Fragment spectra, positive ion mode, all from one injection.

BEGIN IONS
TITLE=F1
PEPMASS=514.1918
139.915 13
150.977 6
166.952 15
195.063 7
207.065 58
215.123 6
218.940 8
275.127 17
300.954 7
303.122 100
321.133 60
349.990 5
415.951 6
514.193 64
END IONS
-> Ion C23H32NO12+, likely [M+NH4]+ of C23H28O12; structure open. Retention time: 0.4 min.

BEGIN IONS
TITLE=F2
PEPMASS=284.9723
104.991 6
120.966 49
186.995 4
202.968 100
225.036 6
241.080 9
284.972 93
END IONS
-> Reads as inorganic or metal-containing ion. Retention time: 0.4 min.

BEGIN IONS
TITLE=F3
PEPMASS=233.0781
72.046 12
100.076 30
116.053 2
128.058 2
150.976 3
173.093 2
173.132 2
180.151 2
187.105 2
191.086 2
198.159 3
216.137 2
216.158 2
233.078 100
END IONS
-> Ion formula probably C11H14NaO4+. The call may need more than this one scan. Retention time: 0.4 min.

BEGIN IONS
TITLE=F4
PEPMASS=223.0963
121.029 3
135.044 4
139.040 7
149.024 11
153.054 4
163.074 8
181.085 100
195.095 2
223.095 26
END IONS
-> Ion formula C12H15O4+; adduct and structure open. This scan alone may not settle the call. Retention time: 0.4 min.

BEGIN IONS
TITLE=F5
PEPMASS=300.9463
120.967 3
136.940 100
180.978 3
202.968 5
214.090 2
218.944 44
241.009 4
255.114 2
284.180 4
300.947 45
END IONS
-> Reads as inorganic or metal-containing ion. Retention time: 0.4 min.

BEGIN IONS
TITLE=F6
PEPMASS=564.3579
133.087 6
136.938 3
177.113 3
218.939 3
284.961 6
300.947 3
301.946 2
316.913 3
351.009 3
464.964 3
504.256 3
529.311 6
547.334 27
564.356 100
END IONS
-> Precursor loses NH3 to 547.334. Small ions: 133.087 C6H13O3+. Retention time: 0.4 min.

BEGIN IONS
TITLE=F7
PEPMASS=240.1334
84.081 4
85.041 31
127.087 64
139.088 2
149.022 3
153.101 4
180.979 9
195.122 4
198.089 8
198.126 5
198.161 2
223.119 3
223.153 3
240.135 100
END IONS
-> Small ions: 85.041 C3H5N2O+, 84.081 C5H10N+. Retention time: 0.1 min.

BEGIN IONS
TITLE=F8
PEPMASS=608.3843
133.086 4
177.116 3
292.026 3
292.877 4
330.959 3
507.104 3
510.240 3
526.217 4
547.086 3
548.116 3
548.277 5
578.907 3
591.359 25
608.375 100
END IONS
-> Ion formula probably C26H58NO14+. This scan alone may not settle the call. Retention time: 0.4 min.

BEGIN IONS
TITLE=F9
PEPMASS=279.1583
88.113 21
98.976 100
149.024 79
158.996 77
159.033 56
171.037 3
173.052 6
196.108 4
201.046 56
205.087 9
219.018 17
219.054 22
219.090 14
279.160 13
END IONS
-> Likely calcium adduct ion: CaC10H27N2O4+. Retention time: 0.2 min.

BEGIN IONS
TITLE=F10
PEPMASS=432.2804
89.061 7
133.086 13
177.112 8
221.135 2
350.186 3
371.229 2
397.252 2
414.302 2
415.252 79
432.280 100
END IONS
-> Ion formula probably C18H42NO10+. The call may need more than this one scan. Retention time: 0.4 min.

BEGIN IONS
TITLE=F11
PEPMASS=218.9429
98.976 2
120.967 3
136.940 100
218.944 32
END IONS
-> Reads as inorganic or metal-containing ion. Retention time: 0.4 min.

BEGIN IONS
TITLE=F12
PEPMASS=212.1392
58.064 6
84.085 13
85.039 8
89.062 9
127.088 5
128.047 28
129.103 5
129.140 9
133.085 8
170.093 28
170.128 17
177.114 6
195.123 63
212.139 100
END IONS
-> Ion formula probably C10H18N3O2+. The call may need more than this one scan. Retention time: 0.1 min.

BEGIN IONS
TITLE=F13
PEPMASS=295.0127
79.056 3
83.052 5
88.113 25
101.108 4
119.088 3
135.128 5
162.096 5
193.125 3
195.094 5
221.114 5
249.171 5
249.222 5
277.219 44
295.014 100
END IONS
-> Reads as inorganic or metal-containing ion. This scan alone may not settle the call. Retention time: 0.4 min.

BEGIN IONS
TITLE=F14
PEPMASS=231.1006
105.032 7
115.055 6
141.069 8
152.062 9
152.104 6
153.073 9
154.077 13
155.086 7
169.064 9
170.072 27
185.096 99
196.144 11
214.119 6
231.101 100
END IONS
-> Ion C14H15O3+, likely [M+H]+ of C14H14O3; structure open. Likely class: Naphthalenes. This scan alone may not settle the call. Retention time: 0.4 min.
Fragment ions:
- 141.069 = C11H9+ loss of C3H6O3
- 155.086 = C12H11+ loss of C2H4O3
- 170.072 = C12H10O+•
- 185.096 = C13H13O+ loss of CH2O2
- 231.101 = C14H15O3+ precursor

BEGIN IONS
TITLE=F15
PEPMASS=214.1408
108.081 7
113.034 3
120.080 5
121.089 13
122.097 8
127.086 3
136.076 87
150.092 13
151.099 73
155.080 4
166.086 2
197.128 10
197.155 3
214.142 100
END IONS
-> Ion formula C9H21NNaO3+; adduct and structure open. Another ion of the same compound would help confirm this. Some main peaks are unassigned, so the spectrum may be mixed. Retention time: 0.4 min.

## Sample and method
Sample origin: Homo sapiens
Study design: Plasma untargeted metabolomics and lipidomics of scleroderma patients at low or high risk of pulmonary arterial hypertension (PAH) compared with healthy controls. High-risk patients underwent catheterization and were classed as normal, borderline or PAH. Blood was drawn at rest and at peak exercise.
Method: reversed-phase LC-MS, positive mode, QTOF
Treatment: peak exercise
Clinical group: scleroderma, low risk of PAH
Material: plasma
Project: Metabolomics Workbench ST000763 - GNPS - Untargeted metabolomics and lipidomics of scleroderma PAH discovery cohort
